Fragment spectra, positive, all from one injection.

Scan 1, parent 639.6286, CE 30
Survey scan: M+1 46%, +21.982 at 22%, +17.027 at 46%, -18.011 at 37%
LOW [≤ 10 %]: 97.102 [C7H13+] 102.128 340.293 67.055 [C5H7+] 97.034 97.039 397.315 111.117 [C8H15+] 203.048 339.288 69.065 328.746 58.074 421.725 388.324 123.117
MID [10–40 %]: 57.034 [C3H5O+] 69.071 [C5H9+] 81.070 [C6H9+] 95.086 [C7H11+] 83.086 [C6H11+] 109.102 [C8H13+] 75.045 [C3H7O2+]
HIGH [> 40 %]: 397.367 57.071 [C4H9+] 71.086 [C5H11+] 369.336 85.102 [C6H13+] 621.617
-> Ion formula C41H83O4+; adduct and structure open. Likely class: Glycerolipids. (p = 0.99). tR 15.5 min.

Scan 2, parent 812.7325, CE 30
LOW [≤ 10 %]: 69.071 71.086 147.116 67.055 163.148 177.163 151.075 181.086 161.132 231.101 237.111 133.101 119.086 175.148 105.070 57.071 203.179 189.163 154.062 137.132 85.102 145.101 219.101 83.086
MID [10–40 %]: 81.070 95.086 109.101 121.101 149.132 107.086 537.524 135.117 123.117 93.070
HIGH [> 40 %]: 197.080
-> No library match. No confident formula. By mass alone: 123.117 C9H15+, 121.101 C9H13+, 109.101 C8H13+, 107.086 C8H11+, 95.086 C7H11+, 93.070 C7H9+, 81.070 C6H9+, 71.086 C5H11+. The spectrum may be mixed. tR 15.7 min.

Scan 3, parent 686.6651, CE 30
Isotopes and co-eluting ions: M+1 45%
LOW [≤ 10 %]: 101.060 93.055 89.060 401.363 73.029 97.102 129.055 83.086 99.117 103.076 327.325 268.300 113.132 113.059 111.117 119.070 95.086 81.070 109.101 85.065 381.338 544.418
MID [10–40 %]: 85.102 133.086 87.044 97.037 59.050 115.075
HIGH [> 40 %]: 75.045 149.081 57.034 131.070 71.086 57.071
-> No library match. No confident formula. By mass alone: 133.086 C6H13O3+, 131.070 C6H11O3+, 129.055 C6H9O3+, 115.075 C6H11O2+, 103.076 C5H11O2+, 101.060 C5H9O2+, 99.117 C7H15+, 97.102 C7H13+, 93.055 C3H9O3+, 89.060 C4H9O2+, 87.044 C4H7O2+, 85.102 C6H13+, 83.086 C6H11+, 75.045 C3H7O2+, 73.029 C3H5O2+. tR 15.7 min.

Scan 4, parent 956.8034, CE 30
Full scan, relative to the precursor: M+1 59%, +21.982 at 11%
LOW [≤ 10 %]: 956.803 [C56H111NO8P+ (precursor)] 86.097 [C5H12N+] 125.000 [C2H6O4P+]
HIGH [> 40 %]: 184.073 [C5H15NO4P+]
-> Tentatively the lipid PC 48:1 (C56H110NO8P, [M+H]+). (p = 0.68). tR 15.8 min.

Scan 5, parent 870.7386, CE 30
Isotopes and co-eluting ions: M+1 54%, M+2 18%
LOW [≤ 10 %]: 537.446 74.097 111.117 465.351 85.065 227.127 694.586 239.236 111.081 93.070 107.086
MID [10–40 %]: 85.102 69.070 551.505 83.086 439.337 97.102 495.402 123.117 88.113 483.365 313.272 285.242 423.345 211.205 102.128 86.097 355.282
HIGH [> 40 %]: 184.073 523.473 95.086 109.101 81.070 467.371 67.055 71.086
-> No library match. No confident formula. By mass alone: 123.117 C9H15+, 111.081 C7H11O+, 109.101 C8H13+, 107.086 C8H11+, 102.128 C6H16N+, 97.102 C7H13+, 95.086 C7H11+, 93.070 C7H9+, 88.113 C5H14N+, 86.097 C5H12N+, 85.102 C6H13+, 85.065 C5H9O+, 83.086 C6H11+, 81.070 C6H9+, 74.097 C4H12N+, 71.086 C5H11+, 69.070 C5H9+. tR 15.8 min.

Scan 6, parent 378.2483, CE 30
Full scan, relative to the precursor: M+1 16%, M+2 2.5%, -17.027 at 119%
LOW [≤ 10 %]: 88.113 102.128 57.071 [C4H9+] 97.039
MID [10–40 %]: 259.154 157.013 [C6H5O5+]
HIGH [> 40 %]: 129.018 [C5H5O4+] 185.081 [C9H13O4+ (loss of C9H23NO3)]
-> [M+NH4]+ of C18H32O7; probably Tributyl citrate, CCCCOC(=O)CC(O)(CC(=O)OCCCC)C(=O)OCCCC or a near isomer. (p = 0.82). tR 15.5 min.
Possible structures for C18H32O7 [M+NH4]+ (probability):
Tributyl citrate, CCCCOC(=O)CC(O)(CC(=O)OCCCC)C(=O)OCCCC (0.39)
tris(2-methylpropyl) 2-hydroxypropane-1,2,3-tricarboxylate, CC(C)COC(=O)CC(O)(CC(=O)OCC(C)C)C(=O)OCC(C)C (0.04)
something else (0.57)

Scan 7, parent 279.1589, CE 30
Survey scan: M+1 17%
MID [10–40 %]: 57.071 [C4H9+]
HIGH [> 40 %]: 149.023 [C8H5O3+ (loss of C8H18O)]
-> Likely formula C16H22O4 ([M+H]+, ion C16H23O4+). Likely class: Benzene and substituted derivatives. (p = 1.00). tR 15.5 min.
Possible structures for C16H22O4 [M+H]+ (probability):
Dibutyl phthalate, CCCCOC(=O)c1ccccc1C(=O)OCCCC (0.30)
Diisobutyl phthalate, CC(C)COC(=O)c1ccccc1C(=O)OCC(C)C (0.11)
something else (0.59)

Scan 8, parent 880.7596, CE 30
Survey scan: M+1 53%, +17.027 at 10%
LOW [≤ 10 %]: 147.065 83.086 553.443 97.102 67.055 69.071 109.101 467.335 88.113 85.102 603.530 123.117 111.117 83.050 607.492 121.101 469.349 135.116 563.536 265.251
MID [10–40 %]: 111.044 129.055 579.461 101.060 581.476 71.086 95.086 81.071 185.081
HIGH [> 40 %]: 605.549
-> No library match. No confident formula. By mass alone: 129.055 C6H9O3+, 111.044 C6H7O2+, 109.101 C8H13+, 101.060 C5H9O2+, 97.102 C7H13+, 95.086 C7H11+, 88.113 C5H14N+, 85.102 C6H13+, 83.086 C6H11+, 71.086 C5H11+. tR 15.7 min.

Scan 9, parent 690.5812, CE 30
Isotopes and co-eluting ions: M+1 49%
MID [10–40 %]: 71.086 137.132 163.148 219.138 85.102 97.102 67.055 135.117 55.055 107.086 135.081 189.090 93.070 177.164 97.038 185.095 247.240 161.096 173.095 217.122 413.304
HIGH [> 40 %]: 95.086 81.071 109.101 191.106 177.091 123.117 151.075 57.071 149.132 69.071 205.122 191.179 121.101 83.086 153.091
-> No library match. No confident formula. By mass alone: 161.096 C11H13O+, 135.117 C10H15+, 135.081 C9H11O+, 123.117 C9H15+, 121.101 C9H13+, 109.101 C8H13+, 107.086 C8H11+, 97.102 C7H13+, 95.086 C7H11+, 93.070 C7H9+, 85.102 C6H13+, 83.086 C6H11+, 81.071 C6H9+, 71.086 C5H11+. tR 15.6 min.

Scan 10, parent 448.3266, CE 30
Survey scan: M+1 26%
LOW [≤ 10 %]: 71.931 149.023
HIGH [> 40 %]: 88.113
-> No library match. Tentative formulas, best first: C23H46NO7+ 0.85. By mass alone: 88.113 C5H14N+. tR 15.8 min.

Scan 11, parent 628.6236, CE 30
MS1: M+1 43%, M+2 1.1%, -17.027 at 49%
LOW [≤ 10 %]: 75.045 [C3H7O2+] 97.101 [C7H13+] 81.070 [C6H9+] 69.071 [C5H9+] 83.086 [C6H11+] 109.101 [C8H13+] 313.274 [C19H37O3+] 97.032 65.954 99.118 113.133
MID [10–40 %]: 85.102 [C6H13+] 57.034 [C3H5O+] 97.038 95.086 [C7H11+]
HIGH [> 40 %]: 593.585 369.336 57.071 [C4H9+] 341.305 [C21H41O3+] 71.086 [C5H11+]
-> Ion formula C39H82NO4+; adduct and structure open. (p = 1.00). tR 15.5 min.

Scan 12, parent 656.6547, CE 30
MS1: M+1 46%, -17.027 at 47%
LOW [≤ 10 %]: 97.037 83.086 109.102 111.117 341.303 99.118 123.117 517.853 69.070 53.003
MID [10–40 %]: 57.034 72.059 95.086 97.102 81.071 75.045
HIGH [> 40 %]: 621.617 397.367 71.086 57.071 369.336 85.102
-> Ion formula C41H86NO4+; adduct and structure open. tR 15.7 min.

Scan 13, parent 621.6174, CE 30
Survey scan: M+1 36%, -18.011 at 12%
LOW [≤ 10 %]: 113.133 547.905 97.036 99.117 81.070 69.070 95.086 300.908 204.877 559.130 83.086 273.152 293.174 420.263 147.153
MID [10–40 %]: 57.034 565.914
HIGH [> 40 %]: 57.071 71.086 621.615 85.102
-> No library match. No confident formula. By mass alone: 113.133 C8H17+, 99.117 C7H15+, 85.102 C6H13+, 71.086 C5H11+. tR 15.6 min.

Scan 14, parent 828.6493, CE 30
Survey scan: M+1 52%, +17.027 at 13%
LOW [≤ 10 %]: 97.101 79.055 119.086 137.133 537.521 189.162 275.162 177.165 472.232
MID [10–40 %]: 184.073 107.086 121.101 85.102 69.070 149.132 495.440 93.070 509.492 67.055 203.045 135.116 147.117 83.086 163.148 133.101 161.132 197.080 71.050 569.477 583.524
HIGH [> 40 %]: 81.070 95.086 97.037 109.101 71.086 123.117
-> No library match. No confident formula. By mass alone: 163.148 C12H19+, 161.132 C12H17+, 149.132 C11H17+, 137.133 C10H17+, 133.101 C10H13+, 123.117 C9H15+, 121.101 C9H13+, 119.086 C9H11+, 109.101 C8H13+, 107.086 C8H11+, 97.101 C7H13+, 95.086 C7H11+, 93.070 C7H9+, 85.102 C6H13+, 83.086 C6H11+, 81.070 C6H9+, 79.055 C6H7+, 71.086 C5H11+, 71.050 C4H7O+, 69.070 C5H9+. tR 15.7 min.

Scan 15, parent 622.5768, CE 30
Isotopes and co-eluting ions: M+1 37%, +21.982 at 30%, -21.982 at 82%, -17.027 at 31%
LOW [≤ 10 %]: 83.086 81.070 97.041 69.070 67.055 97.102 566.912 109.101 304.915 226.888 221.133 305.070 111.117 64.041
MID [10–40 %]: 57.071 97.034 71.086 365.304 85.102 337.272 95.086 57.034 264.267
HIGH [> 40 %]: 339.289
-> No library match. No confident formula. By mass alone: 109.101 C8H13+, 97.102 C7H13+, 95.086 C7H11+, 85.102 C6H13+, 83.086 C6H11+, 81.070 C6H9+, 71.086 C5H11+, 69.070 C5H9+. tR 15.5 min.

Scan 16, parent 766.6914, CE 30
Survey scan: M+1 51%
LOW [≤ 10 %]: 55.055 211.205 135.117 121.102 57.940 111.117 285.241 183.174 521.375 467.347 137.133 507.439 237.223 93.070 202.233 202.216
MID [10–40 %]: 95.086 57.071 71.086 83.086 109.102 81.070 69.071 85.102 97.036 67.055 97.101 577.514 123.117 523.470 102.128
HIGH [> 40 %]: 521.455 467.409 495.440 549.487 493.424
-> Ion formula C47H92NO6+; adduct and structure open. tR 15.8 min.

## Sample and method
Organism or sample type: Mus musculus
Mass spectrometer: Thermo Q Exactive Plus Orbitrap
Material: Neuro2A cells
Method: positive ionization, reversed phase lipidomics
Time: 48 hours after transfection
Strain: N2A Piezo1 knockout cell line
Sample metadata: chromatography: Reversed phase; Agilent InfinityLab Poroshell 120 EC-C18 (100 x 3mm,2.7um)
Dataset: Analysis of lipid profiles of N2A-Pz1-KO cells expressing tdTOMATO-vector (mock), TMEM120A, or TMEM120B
